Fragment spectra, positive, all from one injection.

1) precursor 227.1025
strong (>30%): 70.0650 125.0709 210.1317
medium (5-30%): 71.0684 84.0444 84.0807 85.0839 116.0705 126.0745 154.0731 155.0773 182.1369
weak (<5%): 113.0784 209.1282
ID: The ion is C10H15N2O4+. A better scan would help confirm this. Some main peaks are unassigned, so the spectrum may be mixed. The spectrum may be mixed. Retention 337 s. Energy setting: 50.

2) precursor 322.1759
strong (>30%): 72.0807 [C4H10N+] 120.0806 [C8H10N+]
medium (5-30%): 55.0543 [C4H7+] 118.0809 181.9436 219.1494 [C13H19N2O+ (C3H5NO3 lost)] 223.1083 [C11H15N2O3+ (C5H9NO lost)]
weak (<5%): 124.8817
ID: [M+H]+ of C16H23N3O4; probably Val-Phe-Gly, CC(C)C(N)C(=O)NC(Cc1ccccc1)C(=O)NCC(=O)O or a near isomer. Retention 336 s. Energy setting: 50.
Ranked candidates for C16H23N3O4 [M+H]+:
Val-Phe-Gly, CC(C)C(N)C(=O)NC(Cc1ccccc1)C(=O)NCC(=O)O, p=0.73
something else, p=0.27

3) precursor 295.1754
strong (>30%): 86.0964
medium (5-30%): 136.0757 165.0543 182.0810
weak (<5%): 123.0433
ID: Candidate ion formulas, none certain: C14H23N4O3+, score 0.16. Low-mass fragments fit 136.0757 C8H10NO+, 86.0964 C5H12N+. The spectrum may be mixed. Retention 335 s. Energy setting: 50.

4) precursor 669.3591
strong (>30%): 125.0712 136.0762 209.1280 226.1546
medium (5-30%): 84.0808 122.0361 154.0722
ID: Low-mass fragments fit 125.0712 C6H9N2O+, 84.0808 C5H10N+. Retention 337 s. Energy setting: 50.

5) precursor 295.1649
strong (>30%): 86.0963 [C5H12N+]
medium (5-30%): 136.0755 [C8H10NO+ (C7H13NO3 lost)] 165.0544 [C9H9O3+ (C6H14N2O lost)] 182.0807 [C9H12NO3+ (C6H11NO lost)]
weak (<5%): 123.0438
ID: Tentatively H-Leu-Tyr-OH, CC(C)CC(N)C(=O)NC(Cc1ccc(O)cc1)C(=O)O or a related isomer (C15H22N2O4, [M+H]+). Class: Carboxylic acids and derivatives. Retention 338 s. Energy setting: 50.
Ranked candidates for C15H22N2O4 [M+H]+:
H-Leu-Tyr-OH, CC(C)CC(N)C(=O)NC(Cc1ccc(O)cc1)C(=O)O, p=0.65
Ile-Tyr, CCC(C)C(N)C(=O)NC(Cc1ccc(O)cc1)C(=O)O, p=0.11
something else, p=0.24

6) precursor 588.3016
strong (>30%): 70.0650 [C4H8N+]
medium (5-30%): 120.0808 [C8H10N+] 169.1335 [C9H17N2O+] 197.1277 [C10H17N2O2+] 263.1395 [C14H19N2O3+]
weak (<5%): 72.0808 86.0962 166.0874 181.0975 209.0925 [C10H13N2O3+] 326.1727
ID: Tentatively CC(C)C(NC(=O)C1CCCN1)C(=O)NC(CCC(=O)O)C(=O)N1CCCC1C(=O)NC(Cc1ccccc1)C(=O)O or a related isomer (C29H41N5O8, [M+H]+). Retention 336 s. Energy setting: 50.
Ranked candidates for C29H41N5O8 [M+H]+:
CC(C)C(NC(=O)C1CCCN1)C(=O)NC(CCC(=O)O)C(=O)N1CCCC1C(=O)NC(Cc1ccccc1)C(=O)O, p=0.39
CC(C)C(N)C(=O)N1CCCC1C(=O)NC(CCC(=O)O)C(=O)N1CCCC1C(=O)NC(Cc1ccccc1)C(=O)O (in silico), p=0.06
something else, p=0.55

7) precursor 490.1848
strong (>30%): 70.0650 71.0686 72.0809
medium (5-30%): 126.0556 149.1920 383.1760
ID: Low-mass fragments fit 72.0809 C4H10N+, 70.0650 C4H8N+. Retention 337 s. Energy setting: 50.

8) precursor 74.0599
strong (>30%): 56.0494 [C3H6N+ (H2O lost)] 57.0334 [C3H5O+ (NH3 lost)] 74.0599 [C3H8NO+ (precursor)]
weak (<5%): 63.3785
ID: The ion is C3H8NO+. Possibly formed in the source. Retention 337 s. Energy setting: 50.

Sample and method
Acquired on: Thermo Orbitrap Exploris 240
Run type: pooled QC
This injection: material: Bacterial cells
Study: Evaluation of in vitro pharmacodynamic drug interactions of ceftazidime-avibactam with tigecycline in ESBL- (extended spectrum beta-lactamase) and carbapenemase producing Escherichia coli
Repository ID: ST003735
